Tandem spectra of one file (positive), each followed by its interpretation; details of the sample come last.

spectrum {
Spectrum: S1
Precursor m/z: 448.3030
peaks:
m=85.100 h=64 "C6H13+"
m=89.058 h=116
m=95.085 h=118 "C7H11+"
m=98.983 h=112
m=133.085 h=72
m=137.134 h=65
m=171.138 h=81 "C10H19O2+"
m=183.177 h=79
m=239.233 h=151
m=255.234 h=140
m=283.264 h=1000 "C18H35O2+"
m=284.263 h=58
m=285.271 h=60
m=377.214 h=48
}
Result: Ion formula probably C26H42NO5+. This scan alone may not settle the call. RT = 7.4 min

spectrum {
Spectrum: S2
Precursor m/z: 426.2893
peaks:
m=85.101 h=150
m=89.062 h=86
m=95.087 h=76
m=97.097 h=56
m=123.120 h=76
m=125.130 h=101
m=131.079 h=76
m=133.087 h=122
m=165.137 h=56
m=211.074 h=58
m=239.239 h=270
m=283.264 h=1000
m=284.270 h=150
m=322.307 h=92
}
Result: Small ions: 85.101 C6H13+. No confident formula. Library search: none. RT = 7.4 min

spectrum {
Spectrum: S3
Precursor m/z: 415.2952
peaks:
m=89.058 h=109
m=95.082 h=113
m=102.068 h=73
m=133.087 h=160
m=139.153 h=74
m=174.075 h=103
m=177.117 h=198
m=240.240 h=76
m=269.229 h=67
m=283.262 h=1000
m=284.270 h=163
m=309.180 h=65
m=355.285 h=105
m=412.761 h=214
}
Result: No confident formula. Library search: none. RT = 7.4 min

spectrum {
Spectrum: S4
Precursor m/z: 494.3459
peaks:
m=89.060 h=497
m=122.068 h=87
m=124.077 h=108
m=131.070 h=87 "C6H11O3+"
m=133.087 h=370
m=155.099 h=114
m=177.108 h=137
m=221.146 h=200
m=255.232 h=522 "C16H31O2+"
m=309.184 h=87
m=309.277 h=1000 "C20H37O2+"
m=310.281 h=354
m=327.202 h=104 "C17H29NO5+•"
m=494.350 h=98 "C28H48NO6+ (precursor)"
}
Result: Ion formula probably C28H48NO6+. This scan alone may not settle the call. RT = 7.4 min

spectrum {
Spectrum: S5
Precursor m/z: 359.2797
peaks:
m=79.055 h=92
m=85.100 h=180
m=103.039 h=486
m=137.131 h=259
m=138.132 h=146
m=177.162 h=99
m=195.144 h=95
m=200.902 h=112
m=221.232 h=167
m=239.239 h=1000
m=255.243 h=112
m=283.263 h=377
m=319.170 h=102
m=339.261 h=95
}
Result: Ion formula probably C20H39O5+. Some main peaks are unassigned, so the spectrum may be mixed. RT = 7.5 min

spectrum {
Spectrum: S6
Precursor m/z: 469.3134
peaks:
m=115.077 h=28
m=135.113 h=32
m=149.131 h=20
m=179.180 h=19 "C13H23+"
m=187.062 h=42
m=192.169 h=27
m=283.261 h=254 "C18H35O2+"
m=285.269 h=19
m=287.233 h=19 "C18H32NaO+"
m=315.149 h=21
m=320.170 h=21
m=409.321 h=21
m=411.252 h=25
m=469.313 h=1000
}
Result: Ion formula probably C24H46NaO7+. Another ion of the same compound would help confirm this. RT = 7.5 min

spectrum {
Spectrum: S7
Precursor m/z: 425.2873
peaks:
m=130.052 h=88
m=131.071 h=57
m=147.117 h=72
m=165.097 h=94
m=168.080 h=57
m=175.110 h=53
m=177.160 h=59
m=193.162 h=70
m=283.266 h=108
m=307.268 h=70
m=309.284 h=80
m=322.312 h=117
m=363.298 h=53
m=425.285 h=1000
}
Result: Ion formula probably C22H42NaO6+. This scan alone may not settle the call. RT = 7.5 min

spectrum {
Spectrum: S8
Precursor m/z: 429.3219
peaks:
m=89.063 h=52
m=127.142 h=47
m=135.119 h=48
m=161.060 h=43 "C10H9O2+"
m=177.111 h=50
m=193.109 h=80
m=203.145 h=56
m=219.126 h=45
m=283.262 h=1000 "C18H35O2+"
m=284.265 h=266
m=309.280 h=47 "C20H37O2+"
m=389.245 h=52
m=427.303 h=65
m=429.320 h=793 "C24H45O6+ (precursor)"
}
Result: Ion formula probably C24H45O6+. This scan alone may not settle the call. RT = 7.5 min

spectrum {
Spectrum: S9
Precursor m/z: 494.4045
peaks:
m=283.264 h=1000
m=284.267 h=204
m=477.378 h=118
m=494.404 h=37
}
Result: Ion formula C26H56NO7+; adduct and structure open. Some main peaks are unassigned, so the spectrum may be mixed. RT = 7.5 min

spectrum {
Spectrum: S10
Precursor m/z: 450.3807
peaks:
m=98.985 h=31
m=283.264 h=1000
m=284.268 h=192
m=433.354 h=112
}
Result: Ion formula C24H52NO6+; adduct and structure open. Some main peaks are unassigned, so the spectrum may be mixed. RT = 7.6 min

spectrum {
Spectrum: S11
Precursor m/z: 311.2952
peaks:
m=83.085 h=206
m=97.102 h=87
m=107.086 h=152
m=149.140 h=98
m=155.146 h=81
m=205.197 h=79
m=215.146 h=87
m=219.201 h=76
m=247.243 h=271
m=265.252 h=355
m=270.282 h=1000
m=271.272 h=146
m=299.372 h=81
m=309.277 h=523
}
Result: Ion formula probably C20H39O2+. RT = 7.6 min

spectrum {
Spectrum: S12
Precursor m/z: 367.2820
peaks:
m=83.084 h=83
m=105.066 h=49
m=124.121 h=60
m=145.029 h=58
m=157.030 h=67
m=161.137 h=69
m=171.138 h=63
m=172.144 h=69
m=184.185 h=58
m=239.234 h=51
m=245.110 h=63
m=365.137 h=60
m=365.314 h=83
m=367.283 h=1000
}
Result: Ion formula probably C22H39O4+. This scan alone may not settle the call. RT = 7.6 min

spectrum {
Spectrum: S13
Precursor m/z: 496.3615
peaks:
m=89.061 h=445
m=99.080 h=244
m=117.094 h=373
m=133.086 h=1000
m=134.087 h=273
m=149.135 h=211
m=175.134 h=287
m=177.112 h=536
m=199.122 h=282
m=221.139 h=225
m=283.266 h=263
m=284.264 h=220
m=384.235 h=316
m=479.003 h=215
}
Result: Ion formula probably C28H50NO6+. This scan alone may not settle the call. RT = 7.6 min

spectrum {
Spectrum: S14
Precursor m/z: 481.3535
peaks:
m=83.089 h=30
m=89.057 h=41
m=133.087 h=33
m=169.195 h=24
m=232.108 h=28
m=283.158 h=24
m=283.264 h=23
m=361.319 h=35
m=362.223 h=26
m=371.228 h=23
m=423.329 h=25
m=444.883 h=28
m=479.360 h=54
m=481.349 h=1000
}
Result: Small ions: 169.195 C12H25+. No confident formula. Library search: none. RT = 7.6 min

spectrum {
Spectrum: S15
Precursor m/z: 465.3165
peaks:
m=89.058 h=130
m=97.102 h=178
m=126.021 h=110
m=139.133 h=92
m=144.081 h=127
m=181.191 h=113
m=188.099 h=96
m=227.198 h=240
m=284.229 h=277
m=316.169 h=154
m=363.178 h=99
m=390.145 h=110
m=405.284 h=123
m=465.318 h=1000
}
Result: Ion formula probably C25H46NaO6+. This scan alone may not settle the call. RT = 7.6 min

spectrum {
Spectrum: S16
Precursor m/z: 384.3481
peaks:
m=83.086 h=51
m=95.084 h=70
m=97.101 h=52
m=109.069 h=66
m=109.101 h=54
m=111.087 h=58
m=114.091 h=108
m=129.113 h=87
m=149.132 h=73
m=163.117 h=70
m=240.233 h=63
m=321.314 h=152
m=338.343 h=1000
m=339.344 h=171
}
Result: Ion formula C23H46NO3+; adduct and structure open. This scan alone may not settle the call. RT = 7.7 min

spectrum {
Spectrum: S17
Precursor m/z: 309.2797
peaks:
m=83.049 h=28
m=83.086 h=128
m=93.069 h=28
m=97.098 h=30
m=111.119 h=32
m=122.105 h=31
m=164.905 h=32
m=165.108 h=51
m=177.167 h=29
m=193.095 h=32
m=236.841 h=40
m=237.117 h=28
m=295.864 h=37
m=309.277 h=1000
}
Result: Ion formula probably C20H37O2+. RT = 7.7 min

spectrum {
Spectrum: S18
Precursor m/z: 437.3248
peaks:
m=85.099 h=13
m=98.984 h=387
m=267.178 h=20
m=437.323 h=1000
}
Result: Ion formula probably C24H46NaO5+. Another ion of the same compound would help confirm this. RT = 7.7 min

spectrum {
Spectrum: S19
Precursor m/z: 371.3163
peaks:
m=83.085 h=109 "C6H11+"
m=91.058 h=105
m=95.086 h=109
m=121.100 h=114 "C9H13+"
m=247.244 h=207
m=265.249 h=167
m=266.999 h=89
m=285.010 h=76
m=287.025 h=85
m=309.279 h=1000 "C20H37O2+ loss of C2H6O2"
m=310.289 h=198
m=355.072 h=200
m=356.064 h=82
m=371.319 h=94 "C22H43O4+ (precursor)"
}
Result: Ion formula C22H43O4+; adduct and structure open. This scan alone may not settle the call. RT = 7.7 min

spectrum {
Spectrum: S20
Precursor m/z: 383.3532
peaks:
m=107.084 h=45 "C8H11+"
m=109.101 h=1000 "C8H13+"
m=110.105 h=177
m=127.113 h=275
m=128.116 h=88
m=219.070 h=40
m=219.121 h=38
m=239.240 h=46
m=321.315 h=51 "C22H41O+ loss of C2H6O2"
m=322.310 h=45
m=338.340 h=248
m=365.338 h=85
m=381.235 h=54
m=383.352 h=74 "C24H47O3+ (precursor)"
}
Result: C24H47O3+; most likely C24H46O3 as [M+H]+. No structure assigned. This scan alone may not settle the call. RT = 7.8 min

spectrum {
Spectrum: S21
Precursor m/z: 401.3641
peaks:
m=109.101 h=1000 "C8H13+"
m=110.947 h=32
m=127.113 h=107
m=145.108 h=46
m=239.230 h=57
m=297.282 h=43
m=365.335 h=102
m=383.053 h=35
}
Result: Ion formula probably C24H49O4+. Another ion of the same compound would help confirm this. RT = 7.8 min

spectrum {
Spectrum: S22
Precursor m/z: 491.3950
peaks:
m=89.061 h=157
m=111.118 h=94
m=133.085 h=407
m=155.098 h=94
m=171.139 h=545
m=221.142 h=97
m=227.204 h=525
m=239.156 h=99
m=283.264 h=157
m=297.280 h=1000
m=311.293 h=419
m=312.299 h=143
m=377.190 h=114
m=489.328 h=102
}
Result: Ion formula C27H55O7+; adduct and structure open. This scan alone may not settle the call. RT = 7.8 min

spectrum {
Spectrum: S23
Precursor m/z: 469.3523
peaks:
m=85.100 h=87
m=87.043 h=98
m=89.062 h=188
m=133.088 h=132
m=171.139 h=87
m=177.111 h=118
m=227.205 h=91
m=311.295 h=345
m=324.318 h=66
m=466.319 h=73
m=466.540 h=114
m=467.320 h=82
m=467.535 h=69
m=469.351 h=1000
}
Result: Ion formula probably C27H49O6+. This scan alone may not settle the call. RT = 7.9 min

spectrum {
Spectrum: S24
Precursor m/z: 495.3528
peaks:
m=89.060 h=245
m=133.086 h=246
m=155.101 h=33
m=175.097 h=31
m=177.112 h=168
m=221.138 h=53
m=311.296 h=1000 "C20H39O2+"
m=312.298 h=253
m=313.301 h=39
}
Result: Ion formula probably C24H52N2O6P+. This scan alone may not settle the call. RT = 7.9 min

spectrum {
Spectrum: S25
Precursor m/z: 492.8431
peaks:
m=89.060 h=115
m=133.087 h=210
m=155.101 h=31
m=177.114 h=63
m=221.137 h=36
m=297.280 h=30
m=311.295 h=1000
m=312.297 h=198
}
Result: Small ions: 89.060 C4H9O2+. No confident formula. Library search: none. RT = 7.9 min

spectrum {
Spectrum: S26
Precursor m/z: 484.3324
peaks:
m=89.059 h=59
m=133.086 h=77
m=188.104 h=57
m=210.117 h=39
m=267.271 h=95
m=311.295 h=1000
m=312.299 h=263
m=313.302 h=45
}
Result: Small ions: 89.059 C4H9O2+. No confident formula. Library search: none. RT = 7.9 min

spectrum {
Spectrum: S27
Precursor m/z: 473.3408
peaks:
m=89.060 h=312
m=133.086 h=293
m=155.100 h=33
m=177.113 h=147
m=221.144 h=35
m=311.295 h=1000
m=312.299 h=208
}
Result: Small ions: 89.060 C4H9O2+. No confident formula. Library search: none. RT = 7.9 min

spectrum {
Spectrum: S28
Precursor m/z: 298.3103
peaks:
m=85.100 h=31
m=116.106 h=35
m=251.194 h=31
m=256.264 h=859 "C16H34NO+ loss of C3H6"
m=257.269 h=224
m=298.312 h=1000 "C19H40NO+ (precursor)"
}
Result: C19H40NO+; most likely C19H39NO as [M+H]+. No structure assigned. Class: Fatty Acyls. RT = 7.9 min.
Structure candidates for C19H39NO [M+H]+, most likely first: Hexadecanoic acid propylamide, CCCCCCCCCCCCCCCC(=O)NCCC, p=0.15; Palmitoylisopropylamide, CCCCCCCCCCCCCCCC(=O)NC(C)C, p=0.09; something else, p=0.76

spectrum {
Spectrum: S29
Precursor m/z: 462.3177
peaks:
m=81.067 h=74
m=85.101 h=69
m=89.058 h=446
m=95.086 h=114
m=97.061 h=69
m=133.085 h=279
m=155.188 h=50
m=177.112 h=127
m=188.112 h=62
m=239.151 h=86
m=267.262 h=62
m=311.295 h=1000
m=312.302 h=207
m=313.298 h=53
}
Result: Small ions: 85.101 C6H13+. Tentative formulas, best first: C22H44N3O7+, score 0.10. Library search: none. RT = 7.9 min

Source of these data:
Organism or sample type: Homo sapiens
Instrument: maXis
Study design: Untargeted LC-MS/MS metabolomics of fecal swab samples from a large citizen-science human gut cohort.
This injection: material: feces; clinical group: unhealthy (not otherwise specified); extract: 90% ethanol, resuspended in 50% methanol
Title: AmericanGut3K dataset
Keywords: Fecal
Repository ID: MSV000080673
